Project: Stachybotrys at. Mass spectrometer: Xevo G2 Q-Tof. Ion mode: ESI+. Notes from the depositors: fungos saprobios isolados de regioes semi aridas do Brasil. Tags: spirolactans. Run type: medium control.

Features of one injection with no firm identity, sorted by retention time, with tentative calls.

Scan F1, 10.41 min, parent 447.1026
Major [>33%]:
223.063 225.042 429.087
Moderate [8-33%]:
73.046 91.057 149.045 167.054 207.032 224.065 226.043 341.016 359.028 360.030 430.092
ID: Reads as siloxane background ion. (p = 0.95)

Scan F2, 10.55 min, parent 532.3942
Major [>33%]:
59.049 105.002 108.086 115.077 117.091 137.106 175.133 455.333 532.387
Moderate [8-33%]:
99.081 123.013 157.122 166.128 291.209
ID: Low-mass fragments fit 59.049 C3H7O+.

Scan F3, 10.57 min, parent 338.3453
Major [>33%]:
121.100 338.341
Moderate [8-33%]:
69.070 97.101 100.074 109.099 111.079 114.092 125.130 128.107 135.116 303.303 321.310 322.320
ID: A weak lead: FA 22:1 amide, C22H43NO, [M+H]+. (p = 0.50).
Annotated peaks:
  m/z 338.341 precursor
  m/z 303.303 C22H39+ (loss of H2O + NH3)
  m/z 135.116 C10H15+
  m/z 128.107 C7H14NO+
  m/z 121.100 C9H13+
  m/z 114.092 C6H12NO+
  m/z 97.101 C7H13+
  m/z 69.070 C5H9+

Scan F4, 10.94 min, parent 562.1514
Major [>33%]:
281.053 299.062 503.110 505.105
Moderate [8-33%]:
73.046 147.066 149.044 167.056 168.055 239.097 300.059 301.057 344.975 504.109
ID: No confident match or formula.

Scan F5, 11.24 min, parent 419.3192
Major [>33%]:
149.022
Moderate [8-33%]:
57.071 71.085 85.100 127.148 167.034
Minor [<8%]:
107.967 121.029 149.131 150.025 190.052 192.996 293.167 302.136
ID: The ion is C26H43O4+. This scan alone may not settle the call. Much of the strong signal is not assigned to this ion.

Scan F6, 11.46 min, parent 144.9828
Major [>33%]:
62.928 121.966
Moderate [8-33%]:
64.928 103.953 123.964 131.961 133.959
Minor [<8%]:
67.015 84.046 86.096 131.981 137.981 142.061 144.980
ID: Reads as inorganic or metal-containing ion. (p = 0.80)

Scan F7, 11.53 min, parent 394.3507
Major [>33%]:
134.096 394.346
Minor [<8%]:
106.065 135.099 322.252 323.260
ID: Likely DODPA, CC(C)(C)CC(C)(C)c1ccc(Nc2ccc(C(C)(C)CC(C)(C)C)cc2)cc1 (C28H43N, [M+H]+). Class: Benzene and substituted derivatives. (p = 0.70).
Structure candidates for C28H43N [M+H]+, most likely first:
  DODPA, CC(C)(C)CC(C)(C)c1ccc(Nc2ccc(C(C)(C)CC(C)(C)C)cc2)cc1: 0.70
  CCCCCC(C)(C)c1ccc(Nc2ccc(C(C)(C)CCCCC)cc2)cc1: 0.12
  CCC(C)(C)C(C)(C)c1ccc(Nc2ccc(C(C)(C)C(C)(C)CC)cc2)cc1: 0.04
  something else: 0.14
Annotated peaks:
  m/z 394.346 precursor
  m/z 322.252 C23H32N+ (loss of C5H12)
  m/z 134.096 C9H12N+
  m/z 106.065 C7H8N+

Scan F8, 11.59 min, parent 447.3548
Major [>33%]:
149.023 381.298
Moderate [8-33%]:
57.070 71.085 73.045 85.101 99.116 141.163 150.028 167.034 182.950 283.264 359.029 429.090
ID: Low-mass fragments fit 141.163 C10H21+, 99.116 C7H15+, 85.101 C6H13+, 71.085 C5H11+, 57.070 C4H9+.

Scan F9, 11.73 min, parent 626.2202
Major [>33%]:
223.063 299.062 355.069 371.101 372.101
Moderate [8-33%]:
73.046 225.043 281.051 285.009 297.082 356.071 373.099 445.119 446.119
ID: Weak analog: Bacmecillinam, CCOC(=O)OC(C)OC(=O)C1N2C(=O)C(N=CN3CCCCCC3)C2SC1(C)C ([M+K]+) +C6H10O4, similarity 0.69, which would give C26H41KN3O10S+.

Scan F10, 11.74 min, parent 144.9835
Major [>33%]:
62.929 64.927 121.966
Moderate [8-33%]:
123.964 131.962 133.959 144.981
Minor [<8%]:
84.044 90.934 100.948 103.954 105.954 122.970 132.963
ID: Reads as inorganic or metal-containing ion. (p = 0.80)

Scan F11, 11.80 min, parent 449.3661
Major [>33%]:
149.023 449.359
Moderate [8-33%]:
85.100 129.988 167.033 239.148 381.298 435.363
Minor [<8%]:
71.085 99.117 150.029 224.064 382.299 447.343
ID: Ion C28H49O4+, likely [M+H]+ of C28H48O4; structure open. Class: Steroids and steroid derivatives. (p = 0.80).
Annotated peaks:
  m/z 449.359 precursor
  m/z 381.298 C23H41O4+ (loss of C5H8)
  m/z 167.033 C8H7O4+
  m/z 149.023 C8H5O3+
  m/z 99.117 C7H15+
  m/z 85.100 C6H13+
  m/z 71.085 C5H11+

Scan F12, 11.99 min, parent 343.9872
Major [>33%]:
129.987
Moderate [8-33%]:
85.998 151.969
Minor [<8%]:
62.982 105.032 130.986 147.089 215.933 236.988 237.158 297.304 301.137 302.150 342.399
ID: Reads as inorganic or metal-containing ion. This scan alone may not settle the call. (p = 0.67)

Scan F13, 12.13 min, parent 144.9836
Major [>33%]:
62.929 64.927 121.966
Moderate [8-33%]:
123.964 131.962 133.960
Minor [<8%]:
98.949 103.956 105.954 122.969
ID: Reads as inorganic or metal-containing ion. (p = 0.80)

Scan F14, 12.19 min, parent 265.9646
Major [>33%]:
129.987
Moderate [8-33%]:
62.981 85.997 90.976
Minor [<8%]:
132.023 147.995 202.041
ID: Reads as inorganic or metal-containing ion. (p = 0.80)
